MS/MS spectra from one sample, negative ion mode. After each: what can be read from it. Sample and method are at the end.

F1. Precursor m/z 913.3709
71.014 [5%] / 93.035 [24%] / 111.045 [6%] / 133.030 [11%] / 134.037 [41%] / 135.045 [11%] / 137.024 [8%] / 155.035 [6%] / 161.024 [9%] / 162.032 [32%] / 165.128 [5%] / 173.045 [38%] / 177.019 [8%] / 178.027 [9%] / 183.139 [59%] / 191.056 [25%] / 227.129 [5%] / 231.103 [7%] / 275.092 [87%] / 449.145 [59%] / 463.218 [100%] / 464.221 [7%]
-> Small ions: 137.024 C7H5O3-, 111.045 C6H7O2-, 93.035 C6H5O-. Collision energy 27.5.

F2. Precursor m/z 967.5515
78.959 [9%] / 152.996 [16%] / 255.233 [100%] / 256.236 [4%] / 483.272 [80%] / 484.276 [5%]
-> Composition C44H89O18P2-; not identified further. Collision energy 27.5.

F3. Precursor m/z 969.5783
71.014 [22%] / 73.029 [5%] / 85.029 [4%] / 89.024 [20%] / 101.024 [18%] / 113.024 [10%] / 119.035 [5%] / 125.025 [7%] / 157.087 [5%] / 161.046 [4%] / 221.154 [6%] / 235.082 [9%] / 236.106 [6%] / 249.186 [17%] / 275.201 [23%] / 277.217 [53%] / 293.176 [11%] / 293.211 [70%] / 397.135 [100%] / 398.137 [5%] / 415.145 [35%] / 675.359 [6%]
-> Small ions: 125.025 C6H5O3-, 113.024 C5H5O3-, 101.024 C4H5O3-, 89.024 C3H5O3-, 71.014 C3H3O2-. Collision energy 27.5.

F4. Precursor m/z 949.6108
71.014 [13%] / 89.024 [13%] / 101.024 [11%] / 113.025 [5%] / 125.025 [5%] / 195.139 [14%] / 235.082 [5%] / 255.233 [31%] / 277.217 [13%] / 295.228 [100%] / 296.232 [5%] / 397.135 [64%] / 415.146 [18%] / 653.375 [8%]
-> Small ions: 113.025 C5H5O3-, 101.024 C4H5O3-, 89.024 C3H5O3-, 71.014 C3H3O2-. Collision energy 27.5.

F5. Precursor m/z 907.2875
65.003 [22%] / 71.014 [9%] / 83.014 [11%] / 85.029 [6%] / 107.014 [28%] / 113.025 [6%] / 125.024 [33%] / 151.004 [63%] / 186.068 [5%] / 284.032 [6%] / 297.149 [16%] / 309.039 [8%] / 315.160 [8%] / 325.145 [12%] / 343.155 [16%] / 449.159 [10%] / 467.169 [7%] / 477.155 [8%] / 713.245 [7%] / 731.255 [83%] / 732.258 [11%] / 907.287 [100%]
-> Small ions: 125.024 C6H5O3-, 113.025 C5H5O3-, 85.029 C4H5O2-, 83.014 C4H3O2-, 71.014 C3H3O2-. Collision energy 27.5.

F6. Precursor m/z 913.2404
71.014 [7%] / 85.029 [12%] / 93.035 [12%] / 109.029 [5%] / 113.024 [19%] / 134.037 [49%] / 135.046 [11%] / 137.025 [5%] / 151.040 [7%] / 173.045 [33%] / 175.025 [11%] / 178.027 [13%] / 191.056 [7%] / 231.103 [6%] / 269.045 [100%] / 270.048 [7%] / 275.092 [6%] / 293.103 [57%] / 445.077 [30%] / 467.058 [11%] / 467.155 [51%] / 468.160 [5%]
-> Tentative composition C43H45O22-. Collision energy 27.5.

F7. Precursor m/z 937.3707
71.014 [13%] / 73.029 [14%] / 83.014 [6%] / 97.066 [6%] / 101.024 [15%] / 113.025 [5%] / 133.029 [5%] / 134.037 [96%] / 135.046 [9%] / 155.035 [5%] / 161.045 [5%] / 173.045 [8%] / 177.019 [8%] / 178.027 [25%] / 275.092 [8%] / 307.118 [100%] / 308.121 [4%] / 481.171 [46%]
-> Small ions: 113.025 C5H5O3-, 101.024 C4H5O3-, 97.066 C6H9O-, 83.014 C4H3O2-, 73.029 C3H5O2-, 71.014 C3H3O2-. Collision energy 27.5.

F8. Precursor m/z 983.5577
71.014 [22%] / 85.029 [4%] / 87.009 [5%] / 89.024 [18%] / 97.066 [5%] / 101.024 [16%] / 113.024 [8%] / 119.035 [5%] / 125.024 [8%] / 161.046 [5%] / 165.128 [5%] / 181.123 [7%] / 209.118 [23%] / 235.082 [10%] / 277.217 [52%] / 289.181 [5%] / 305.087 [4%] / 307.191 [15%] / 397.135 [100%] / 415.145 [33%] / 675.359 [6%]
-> Small ions: 125.024 C6H5O3-, 113.024 C5H5O3-, 101.024 C4H5O3-, 89.024 C3H5O3-, 71.014 C3H3O2-. Collision energy 27.5.

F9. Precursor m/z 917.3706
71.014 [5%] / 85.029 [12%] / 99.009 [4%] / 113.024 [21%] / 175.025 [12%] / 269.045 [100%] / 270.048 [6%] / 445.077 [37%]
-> Small ions: 113.024 C5H5O3-, 85.029 C4H5O2-. Collision energy 27.5.

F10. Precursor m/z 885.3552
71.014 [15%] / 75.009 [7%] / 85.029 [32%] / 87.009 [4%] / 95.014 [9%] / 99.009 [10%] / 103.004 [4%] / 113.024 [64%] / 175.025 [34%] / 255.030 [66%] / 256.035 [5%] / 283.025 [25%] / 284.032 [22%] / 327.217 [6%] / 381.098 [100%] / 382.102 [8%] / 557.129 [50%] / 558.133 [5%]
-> Small ions: 113.024 C5H5O3-, 99.009 C4H3O3-, 95.014 C5H3O2-, 85.029 C4H5O2-, 75.009 C2H3O3-, 71.014 C3H3O2-. Collision energy 27.5.

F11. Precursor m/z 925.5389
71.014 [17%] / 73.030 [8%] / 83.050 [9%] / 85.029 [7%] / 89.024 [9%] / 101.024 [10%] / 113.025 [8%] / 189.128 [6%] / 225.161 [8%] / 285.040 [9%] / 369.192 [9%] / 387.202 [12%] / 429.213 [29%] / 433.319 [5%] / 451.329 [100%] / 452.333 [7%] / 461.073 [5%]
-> Small ions: 113.025 C5H5O3-, 101.024 C4H5O3-, 89.024 C3H5O3-, 85.029 C4H5O2-, 83.050 C5H7O-, 73.030 C3H5O2-, 71.014 C3H3O2-. Collision energy 27.5.

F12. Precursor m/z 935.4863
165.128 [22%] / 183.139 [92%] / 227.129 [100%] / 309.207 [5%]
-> Tentative composition C45H75O20-. Collision energy 27.5.
Fragment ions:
- 309.207 = C18H29O4-
- 227.129 = C12H19O4-
- 183.139 = C11H19O2-
- 165.128 = C11H17O-

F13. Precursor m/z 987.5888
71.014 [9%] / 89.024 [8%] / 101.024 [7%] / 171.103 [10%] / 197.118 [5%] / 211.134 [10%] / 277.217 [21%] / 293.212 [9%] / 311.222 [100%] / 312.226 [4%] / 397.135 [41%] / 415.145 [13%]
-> Small ions: 101.024 C4H5O3-, 89.024 C3H5O3-, 71.014 C3H3O2-. Collision energy 27.5.

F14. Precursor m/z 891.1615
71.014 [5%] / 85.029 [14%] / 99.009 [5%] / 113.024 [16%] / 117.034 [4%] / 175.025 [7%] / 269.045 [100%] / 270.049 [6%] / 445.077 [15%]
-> Composition C42H35O22-; not identified further. Collision energy 27.5.

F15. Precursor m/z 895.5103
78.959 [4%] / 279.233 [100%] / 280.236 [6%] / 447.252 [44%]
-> Tentative composition C44H81O14P2-. Collision energy 27.5.
Fragment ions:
- 279.233 = C18H31O2-
- 78.959 = O3P-

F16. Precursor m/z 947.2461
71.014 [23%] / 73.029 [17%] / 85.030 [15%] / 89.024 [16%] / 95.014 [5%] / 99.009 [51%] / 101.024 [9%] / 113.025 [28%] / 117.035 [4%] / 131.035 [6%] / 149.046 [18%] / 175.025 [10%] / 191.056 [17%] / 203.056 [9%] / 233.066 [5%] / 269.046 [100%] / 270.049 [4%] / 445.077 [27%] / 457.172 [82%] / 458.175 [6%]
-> Small ions: 113.025 C5H5O3-, 101.024 C4H5O3-, 99.009 C4H3O3-, 89.024 C3H5O3-, 85.030 C4H5O2-, 73.029 C3H5O2-, 71.014 C3H3O2-. Collision energy 27.5.

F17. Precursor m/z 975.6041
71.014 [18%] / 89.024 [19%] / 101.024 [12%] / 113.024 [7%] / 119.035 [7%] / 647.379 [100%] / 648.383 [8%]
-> Small ions: 113.024 C5H5O3-, 101.024 C4H5O3-, 89.024 C3H5O3-, 71.014 C3H3O2-. Collision energy 27.5.

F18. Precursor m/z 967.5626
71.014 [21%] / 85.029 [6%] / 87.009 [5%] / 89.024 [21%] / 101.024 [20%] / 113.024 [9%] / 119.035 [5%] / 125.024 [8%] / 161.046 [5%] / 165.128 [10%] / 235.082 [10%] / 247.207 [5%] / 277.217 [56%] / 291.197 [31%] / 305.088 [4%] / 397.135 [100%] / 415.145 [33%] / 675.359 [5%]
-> Small ions: 165.128 C11H17O-, 125.024 C6H5O3-, 113.024 C5H5O3-, 101.024 C4H5O3-, 89.024 C3H5O3-, 87.009 C3H3O3-, 85.029 C4H5O2-, 71.014 C3H3O2-. Collision energy 27.5.

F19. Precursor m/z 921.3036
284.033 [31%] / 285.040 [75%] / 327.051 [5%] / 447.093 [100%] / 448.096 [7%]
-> Tentative composition C43H53O22-. Collision energy 27.5.

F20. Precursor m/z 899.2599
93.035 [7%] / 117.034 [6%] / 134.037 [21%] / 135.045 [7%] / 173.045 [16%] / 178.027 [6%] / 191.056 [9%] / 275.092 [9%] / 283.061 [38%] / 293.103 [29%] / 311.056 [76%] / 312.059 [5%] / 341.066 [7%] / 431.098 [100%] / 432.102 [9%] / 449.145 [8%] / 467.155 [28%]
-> Small ions: 117.034 C8H5O-, 93.035 C6H5O-. Collision energy 27.5.

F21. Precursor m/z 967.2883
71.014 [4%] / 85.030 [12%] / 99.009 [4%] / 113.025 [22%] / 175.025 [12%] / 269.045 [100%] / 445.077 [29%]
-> Small ions: 113.025 C5H5O3-, 85.030 C4H5O2-. Collision energy 27.5.

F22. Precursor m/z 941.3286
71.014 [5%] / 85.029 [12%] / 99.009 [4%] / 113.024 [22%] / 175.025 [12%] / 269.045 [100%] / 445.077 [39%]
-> Small ions: 113.024 C5H5O3-, 85.029 C4H5O2-. Collision energy 27.5.

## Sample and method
Species named by the depositors: Broussonetia papyrifera
Acquired on: Q Exactive
Project: Reference metabolome of Broussonetia papyrifera, several tissues, redundant spectra removed
